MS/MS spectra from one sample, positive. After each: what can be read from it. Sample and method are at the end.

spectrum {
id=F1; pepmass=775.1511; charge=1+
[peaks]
163.039;17 = C9H7O3+, 257.045;2, 271.060;2,
285.039;100 = C15H9O6+, 287.055;21 = C15H11O6+, 391.081;4,
419.076;53 = C23H15O8+, 437.087;9 = C23H17O9+, 599.119;13 = C32H23O12+
}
Best ion formula, uncertain: C38H31O18+. Confidence 0.83. RT 312 s.

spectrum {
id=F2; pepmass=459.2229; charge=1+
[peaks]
85.029;4, 95.086;7 = C7H11+, 107.086;4,
109.102;32 = C8H13+, 119.086;15 = C9H11+, 121.102;4 = C9H13+,
127.039;5 = C6H7O3+, 133.102;7 = C10H13+, 135.117;46 = C10H15+,
137.096;6 = C9H13O+, 151.148;5 = C11H19+, 175.148;33 = C13H19+,
193.159;48 = C13H21O+, 211.169;100 = C13H23O2+
}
[M+H]+ of C22H34O10; a weak lead is CC1=CC(=O)CC(C)(C)C1CCC(C)OC1OC(COC(=O)CC(=O)O)C(O)C(O)C1O or something close to it. Confidence 0.70. RT 312 s.
Ranked candidates for C22H34O10 [M+H]+: CC1=CC(=O)CC(C)(C)C1CCC(C)OC1OC(COC(=O)CC(=O)O)C(O)C(O)C1O 70% | none of these 30%

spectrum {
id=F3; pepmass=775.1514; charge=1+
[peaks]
163.039;16 = C9H7O3+, 271.061;2, 285.040;100 = C15H9O6+,
287.055;21 = C15H11O6+, 391.080;4, 419.076;47 = C23H15O8+,
437.087;10 = C23H17O9+, 599.120;14 = C32H23O12+
}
Best ion formula, uncertain: C38H31O18+. Confidence 0.83. RT 313 s.

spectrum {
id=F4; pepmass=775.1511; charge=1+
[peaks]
163.039;15 = C9H7O3+, 257.044;2, 271.060;3,
285.040;100 = C15H9O6+, 287.055;22 = C15H11O6+, 391.082;4 = C22H15O7+,
419.076;52 = C23H15O8+, 437.087;11 = C23H17O9+, 599.119;14 = C32H23O12+
}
Best ion formula, uncertain: C38H31O18+. Confidence 0.83. RT 314 s.

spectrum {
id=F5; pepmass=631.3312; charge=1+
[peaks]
56.988;2, 116.919;4, 117.872;3,
249.131;3, 289.053;7 = C9H14NaO9+, 365.268;17,
383.277;15 = C20H40NaO5+, 545.331;5 = C26H50NaO10+, 569.328;4,
587.338;39, 613.316;4, 631.330;100 = C29H52NaO13+ (precursor)
}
Likely formula C29H52O13 ([M+Na]+, ion C29H52NaO13+). Confidence 0.72. RT 315 s.

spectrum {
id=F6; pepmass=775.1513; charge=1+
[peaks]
163.039;16 = C9H7O3+, 257.044;3, 271.060;3,
285.040;100 = C15H9O6+, 287.055;21 = C15H11O6+, 391.082;4,
419.076;47 = C23H15O8+, 437.087;9 = C23H17O9+, 599.119;13 = C32H23O12+
}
Best ion formula, uncertain: C38H31O18+. Confidence 0.83. RT 315 s.

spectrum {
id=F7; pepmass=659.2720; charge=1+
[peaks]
138.092;8 = C8H12NO+, 180.102;31 = C10H14NO2+, 204.066;16 = C11H10NO3+,
312.152;7, 334.013;10, 339.133;35 = C16H21NO7+•,
357.146;9 = C19H21N2O5+, 448.152;21 = C24H22N3O6+, 460.151;100 = C25H22N3O6+,
492.175;14, 567.216;10, 585.237;12,
609.235;28 = C34H33N4O7+, 627.245;71 = C34H35N4O8+
}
Likely formula C35H38N4O9 ([M+H]+, ion C35H39N4O9+). Class: Tetrapyrroles and derivatives. Confidence 0.78. RT 316 s.

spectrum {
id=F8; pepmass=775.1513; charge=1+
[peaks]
163.039;16 = C9H7O3+, 257.045;3, 285.040;100 = C15H9O6+,
287.055;21 = C15H11O6+, 391.080;4, 419.077;53 = C23H15O8+,
437.086;10 = C23H17O9+, 599.119;14 = C32H23O12+
}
Best ion formula, uncertain: C38H31O18+. Confidence 0.83. RT 317 s.

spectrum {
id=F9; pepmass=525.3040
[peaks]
259.168;2 = C15H24NaO2+, 287.038;1 = C9H12NaO9+, 289.053;10 = C9H14NaO9+,
345.240;1 = C20H34NaO3+, 481.242;2 = C23H38NaO9+, 507.222;1,
525.303;100 = C26H46NaO9+ (precursor)
}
Likely formula C26H46O9 ([M+Na]+, ion C26H46NaO9+). Confidence 0.78. RT 317 s.

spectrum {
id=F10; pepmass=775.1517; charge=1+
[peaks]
163.039;15 = C9H7O3+, 257.044;3, 271.060;3,
285.040;100 = C15H9O6+, 287.055;22 = C15H11O6+, 391.080;4,
419.076;52 = C23H15O8+, 437.087;10 = C23H17O9+, 599.118;14 = C32H23O12+
}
Best ion formula, uncertain: C38H31O18+. Confidence 0.83. RT 318 s.

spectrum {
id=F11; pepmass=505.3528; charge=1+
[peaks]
173.133;36 = C13H17+, 175.148;23 = C13H19+, 177.164;29 = C13H21+,
187.148;72 = C14H19+, 189.164;21 = C14H21+, 199.148;30 = C15H19+,
201.164;62 = C15H21+, 203.143;28 = C14H19O+, 203.180;38 = C15H23+,
205.159;100 = C14H21O+, 405.315;38 = C29H41O+, 423.327;40 = C29H43O2+,
451.321;28 = C30H43O3+, 469.332;46 = C30H45O4+
}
[M+H]+ of C30H48O6; a weak lead is Arjungenin, CC1(C)CCC2(C(=O)O)CCC3(C)C(=CCC4C5(C)CC(O)C(O)C(C)(CO)C5CCC43C)C2C1O or something close to it. Class: Prenol lipids. Confidence 0.59. RT 320 s.
Ranked candidates for C30H48O6 [M+H]+: Myrianthic acid, CC1CCC2(C(=O)O)CCC3(C)C(=CCC4C5(C)CC(O)C(O)C(C)(CO)C5CCC43C)C2C1(C)O 15% | Arjungenin, CC1(C)CCC2(C(=O)O)CCC3(C)C(=CCC4C5(C)CC(O)C(O)C(C)(CO)C5CCC43C)C2C1O 10% | 1,2,3,19-Tetrahydroxyurs-12-en-28-oic acid, CC1CCC2(C(=O)O)CCC3(C)C(=CCC4C5(C)C(O)C(O)C(O)C(C)(C)C5CCC43C)C2C1(C)O 4% | none of these 71%

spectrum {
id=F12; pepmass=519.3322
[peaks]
175.148;2, 187.148;10 = C14H19+, 191.143;3,
201.164;9 = C15H21+, 203.143;2, 235.133;4,
271.060;100 = C15H11O5+, 391.300;8 = C28H39O+, 409.310;8 = C28H41O2+,
427.322;2, 437.305;10 = C29H41O3+, 455.316;15 = C29H43O4+,
473.327;4 = C29H45O5+, 483.311;2
}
[M+H]+ of C30H46O7; a weak lead is CC1(C)CCC2(C(=O)O)CCC3(C)C(=CCC4C5(C)CC(O)C(O)C(C)(C(=O)O)C5CCC43C)C2C1O or something close to it. Confidence 0.60. RT 321 s.

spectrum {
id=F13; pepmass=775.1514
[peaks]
163.039;8 = C9H7O3+, 257.045;4, 285.039;100 = C15H9O6+,
287.055;19 = C15H11O6+, 391.082;3, 419.076;64 = C23H15O8+,
437.087;18 = C23H17O9+, 463.087;2, 527.334;4,
595.109;3, 599.118;41 = C32H23O12+, 731.396;3
}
Best ion formula, uncertain: C38H31O18+. Confidence 0.83. RT 322 s.

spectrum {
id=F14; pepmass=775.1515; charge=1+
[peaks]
163.039;16 = C9H7O3+, 257.045;3, 271.061;3,
285.039;100 = C15H9O6+, 286.046;2, 287.055;25 = C15H11O6+,
391.082;5 = C22H15O7+, 419.076;54 = C23H15O8+, 437.086;12 = C23H17O9+,
527.331;2, 599.118;12 = C32H23O12+
}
Best ion formula, uncertain: C38H31O18+. Confidence 0.83. RT 323 s.

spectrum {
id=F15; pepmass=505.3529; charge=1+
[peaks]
173.132;33 = C13H17+, 175.148;40 = C13H19+, 187.149;94 = C14H19+,
189.164;48 = C14H21+, 191.143;33 = C13H19O+, 201.164;100 = C15H21+,
203.180;87 = C15H23+, 205.159;80 = C14H21O+, 221.154;43 = C14H21O2+,
247.169;64 = C16H23O2+, 405.315;57 = C29H41O+, 423.326;71 = C29H43O2+,
451.322;48 = C30H43O3+, 469.332;63 = C30H45O4+
}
[M+H]+ of C30H48O6; a weak lead is Arjungenin, CC1(C)CCC2(C(=O)O)CCC3(C)C(=CCC4C5(C)CC(O)C(O)C(C)(CO)C5CCC43C)C2C1O or something close to it. Class: Prenol lipids. Confidence 0.58. RT 324 s.
Ranked candidates for C30H48O6 [M+H]+: Myrianthic acid, CC1CCC2(C(=O)O)CCC3(C)C(=CCC4C5(C)CC(O)C(O)C(C)(CO)C5CCC43C)C2C1(C)O 15% | Arjungenin, CC1(C)CCC2(C(=O)O)CCC3(C)C(=CCC4C5(C)CC(O)C(O)C(C)(CO)C5CCC43C)C2C1O 10% | 1,2,3,19-Tetrahydroxyurs-12-en-28-oic acid, CC1CCC2(C(=O)O)CCC3(C)C(=CCC4C5(C)C(O)C(O)C(O)C(C)(C)C5CCC43C)C2C1(C)O 4% | none of these 71%

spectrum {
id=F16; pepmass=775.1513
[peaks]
163.039;11 = C9H7O3+, 257.045;4 = C14H9O5+, 271.042;4,
285.039;100 = C15H9O6+, 287.055;20 = C15H11O6+, 391.081;4,
419.076;65 = C23H15O8+, 437.086;14 = C23H17O9+, 463.088;3,
527.335;9, 595.108;3, 599.119;40 = C32H23O12+,
731.393;10
}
Best ion formula, uncertain: C38H31O18+. Confidence 0.83. RT 324 s.

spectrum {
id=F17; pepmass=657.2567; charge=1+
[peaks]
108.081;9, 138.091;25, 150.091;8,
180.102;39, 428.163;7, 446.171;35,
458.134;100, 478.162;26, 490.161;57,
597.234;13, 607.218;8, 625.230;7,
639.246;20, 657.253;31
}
Mass differences fit H2O to 639.246. Candidate ion formulas, none certain: C32H38FN4O10+ 0.80; C35H37N4O9+ 0.19. If right, neutral C32H37FN4O10, [M+H]+. Under C32H38FN4O10+: fragments: 639.246 C32H36FN4O9+, 625.230 C31H34FN4O9+, 490.161 C26H24N3O7+, 446.171 C25H24N3O5+, 180.102 C10H14NO2+, 150.091 C9H12NO+, 138.091 C8H12NO+. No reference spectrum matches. RT 326 s.

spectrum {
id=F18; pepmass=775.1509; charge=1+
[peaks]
163.039;13 = C9H7O3+, 257.045;3, 271.061;2,
285.039;100 = C15H9O6+, 286.047;2, 287.055;22 = C15H11O6+,
311.054;2, 391.081;6 = C22H15O7+, 419.076;52 = C23H15O8+,
437.087;9 = C23H17O9+, 463.086;2, 599.119;12 = C32H23O12+
}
Best ion formula, uncertain: C38H31O18+. Confidence 0.83. RT 326 s.

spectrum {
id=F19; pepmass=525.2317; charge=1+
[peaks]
259.166;5 = C15H24NaO2+, 261.183;5 = C15H26NaO2+, 277.178;10 = C15H26NaO3+,
283.080;4 = C11H16NaO7+, 287.038;15 = C9H12NaO9+, 289.054;19 = C9H14NaO9+,
389.007;4, 419.821;4, 439.230;12 = C21H36NaO8+,
463.231;13 = C23H36NaO8+, 481.243;43 = C23H38NaO9+, 489.212;7,
507.222;22 = C24H36NaO10+, 525.230;100 = C24H38NaO11+ (precursor)
}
Likely formula C24H38O11 ([M+Na]+, ion C24H38NaO11+). This scan alone may not settle the call. Confidence 0.91. RT 327 s.

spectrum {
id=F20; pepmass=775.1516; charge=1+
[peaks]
163.039;15 = C9H7O3+, 257.043;2, 271.060;2,
285.040;100 = C15H9O6+, 287.055;28 = C15H11O6+, 391.082;4 = C22H15O7+,
419.076;50 = C23H15O8+, 437.087;11 = C23H17O9+, 599.116;10
}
Best ion formula, uncertain: C38H31O18+. Confidence 0.83. RT 328 s.

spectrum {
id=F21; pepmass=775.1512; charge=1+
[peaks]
163.039;12 = C9H7O3+, 167.071;2, 257.045;4,
271.060;2, 285.040;100 = C15H9O6+, 287.056;24 = C15H11O6+,
313.071;3, 334.031;3, 334.064;3,
388.315;2, 391.082;4, 419.077;50 = C23H15O8+,
437.088;12 = C23H17O9+, 599.120;12 = C32H23O12+
}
Best ion formula, uncertain: C38H31O18+. Confidence 0.83. RT 330 s.

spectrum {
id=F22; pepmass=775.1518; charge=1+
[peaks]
163.039;17 = C9H7O3+, 257.046;3, 271.060;2,
285.039;100 = C15H9O6+, 287.055;24 = C15H11O6+, 391.080;3,
419.076;45 = C23H15O8+, 419.129;3, 437.087;12 = C23H17O9+,
599.118;13 = C32H23O12+, 747.678;3
}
Best ion formula, uncertain: C38H31O18+. Confidence 0.83. RT 331 s.

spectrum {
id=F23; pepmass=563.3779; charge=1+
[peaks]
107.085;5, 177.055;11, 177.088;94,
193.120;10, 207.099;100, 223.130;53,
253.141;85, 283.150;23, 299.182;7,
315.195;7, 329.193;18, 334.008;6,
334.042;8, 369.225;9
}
Formula: undetermined. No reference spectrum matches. RT 331 s.

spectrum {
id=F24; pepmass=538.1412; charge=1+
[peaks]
84.045;61 = C4H6NO+, 85.029;44 = C4H5O2+, 109.029;20 = C6H5O2+,
126.055;100 = C6H8NO2+, 127.039;44 = C6H7O3+, 145.050;23 = C6H9O4+,
147.029;15 = C5H7O5+, 159.029;11 = C6H7O5+, 168.066;12 = C8H10NO3+,
186.076;13 = C8H12NO4+, 231.050;15 = C9H11O7+, 272.077;43 = C11H14NO7+,
290.087;88 = C11H16NO8+, 538.142;37 = C20H28NO16+ (precursor)
}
Best ion formula, uncertain: C20H28NO16+. Confidence 0.75. RT 332 s.

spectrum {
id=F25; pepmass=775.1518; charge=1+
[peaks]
137.023;3, 163.039;15 = C9H7O3+, 257.044;4,
271.060;4, 285.039;100 = C15H9O6+, 287.055;27 = C15H11O6+,
313.070;5, 391.081;3, 419.076;49 = C23H15O8+,
437.086;12 = C23H17O9+, 549.241;2, 599.122;16 = C32H23O12+
}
Best ion formula, uncertain: C38H31O18+. Confidence 0.83. RT 332 s.

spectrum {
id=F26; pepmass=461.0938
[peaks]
69.034;20 = C4H5O+, 81.034;88 = C5H5O+, 109.029;85 = C6H5O2+,
111.045;29 = C6H7O2+, 127.039;43 = C6H7O3+, 213.040;11 = C9H9O6+,
257.045;46, 259.045;41 = C10H11O8+, 285.039;26 = C15H9O6+,
339.070;13 = C15H15O9+, 357.081;11 = C15H17O10+, 425.073;39 = C18H17O12+,
443.082;100 = C18H19O13+, 461.090;21 = C18H21O14+ (precursor)
}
Best ion formula, uncertain: C18H21O14+. This scan alone may not settle the call. Confidence 0.74. RT 333 s.

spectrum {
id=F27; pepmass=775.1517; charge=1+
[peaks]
108.055;2, 137.024;3, 163.039;20 = C9H7O3+,
257.044;3, 271.061;3, 285.040;100 = C15H9O6+,
287.055;29 = C15H11O6+, 313.070;6, 344.948;3,
391.082;5 = C22H15O7+, 419.076;53 = C23H15O8+, 437.085;9,
599.118;13 = C32H23O12+, 747.589;5
}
Best ion formula, uncertain: C38H31O18+. Confidence 0.83. RT 334 s.

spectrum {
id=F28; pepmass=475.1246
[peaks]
91.055;100 = C7H7+, 165.091;12 = C10H13O2+, 233.045;12 = C12H9O5+,
293.082;48 = C18H13O4+, 295.061;11 = C17H11O5+, 301.071;21 = C16H13O6+,
311.093;40 = C18H15O5+, 335.091;74, 353.101;33,
389.114;16, 421.092;14 = C23H17O8+, 439.105;26 = C23H19O9+,
457.112;21, 457.333;18
}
Best ion formula, uncertain: C23H23O11+. Confidence 0.83. RT 335 s.

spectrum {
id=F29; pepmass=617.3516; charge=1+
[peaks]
203.836;2, 245.063;8 = C8H14NaO7+, 289.053;38 = C9H14NaO9+,
338.921;2, 351.286;10 = C20H40NaO3+, 369.297;13 = C20H42NaO4+,
421.185;2, 508.590;2, 531.356;4,
555.351;4 = C28H52NaO9+, 573.361;23 = C28H54NaO10+, 599.341;12 = C29H52NaO11+,
617.351;100 = C29H54NaO12+ (precursor)
}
Likely formula C29H54O12 ([M+Na]+, ion C29H54NaO12+). Confidence 0.88. RT 338 s.

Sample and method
Sample origin: Monarda punctata
MS platform: Orbitrap Fusion
Study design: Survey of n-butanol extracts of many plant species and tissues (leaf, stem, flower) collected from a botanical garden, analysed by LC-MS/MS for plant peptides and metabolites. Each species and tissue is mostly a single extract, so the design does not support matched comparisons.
Setting: botanical garden, adult live plants
Material: leaf
Title: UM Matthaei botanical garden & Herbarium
